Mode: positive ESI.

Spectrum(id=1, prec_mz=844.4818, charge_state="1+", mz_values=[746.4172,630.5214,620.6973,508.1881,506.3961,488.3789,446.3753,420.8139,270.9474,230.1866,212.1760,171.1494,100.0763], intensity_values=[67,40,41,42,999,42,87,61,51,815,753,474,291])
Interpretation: Ion formula C44H71NNaO13+; adduct and structure open. This ion alone may not settle the call. RT = 5.6 min

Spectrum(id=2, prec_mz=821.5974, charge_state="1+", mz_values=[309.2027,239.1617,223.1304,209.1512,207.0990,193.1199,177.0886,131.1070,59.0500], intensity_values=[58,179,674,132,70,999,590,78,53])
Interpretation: Low-mass fragments fit 131.1070 C7H15O2+, 59.0500 C3H7O+. RT = 8.1 min

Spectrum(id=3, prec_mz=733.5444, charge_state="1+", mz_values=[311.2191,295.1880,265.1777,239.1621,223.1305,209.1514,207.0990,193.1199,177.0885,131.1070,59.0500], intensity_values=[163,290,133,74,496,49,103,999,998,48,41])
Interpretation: Formula candidates: C38H78NaO11+ (96% of fragment height). RT = 8.2 min

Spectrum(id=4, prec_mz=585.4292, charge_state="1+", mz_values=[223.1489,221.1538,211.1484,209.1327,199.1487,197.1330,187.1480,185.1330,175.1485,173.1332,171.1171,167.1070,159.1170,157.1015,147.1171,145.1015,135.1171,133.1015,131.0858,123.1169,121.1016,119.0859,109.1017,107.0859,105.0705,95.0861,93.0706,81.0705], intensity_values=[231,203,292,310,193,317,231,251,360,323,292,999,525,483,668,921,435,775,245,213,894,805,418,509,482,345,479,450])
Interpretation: Fragments: 167.1070 C10H15O2+, 145.1015 C11H13+, 121.1016 C9H13+, 119.0859 C9H11+. [M+H]+ of C40H56O3; best candidate, uncertain: Antheraxanthin, CC(C=CC=C(C)C=CC1=C(C)CC(O)CC1(C)C)=CC=CC=C(C)C=CC=C(C)C=CC12OC1(C)CC(O)CC2(C)C. Class: Prenol lipids. RT = 8.3 min.
Chance of each structure for C40H56O3 [M+H]+: Antheraxanthin, CC(C=CC=C(C)C=CC1=C(C)CC(O)CC1(C)C)=CC=CC=C(C)C=CC=C(C)C=CC12OC1(C)CC(O)CC2(C)C 0.52 | Flavoxanthin, CC(C=CC=C(C)C=CC1C(C)=CC(O)CC1(C)C)=CC=CC=C(C)C=CC=C(C)C1C=C2C(C)(C)CC(O)CC2(C)O1 0.14 | CC(C=CC=C(C)C=CC1C(C)=CC(O)CC1(C)C)=CC=CC=C(C)C=CC=C(C)C=CC1(O)C(C)=CC(O)CC1(C)C 0.07 | other 0.27

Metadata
Sample origin: Lolium multiflorum
MS platform: Orbitrap Fusion
This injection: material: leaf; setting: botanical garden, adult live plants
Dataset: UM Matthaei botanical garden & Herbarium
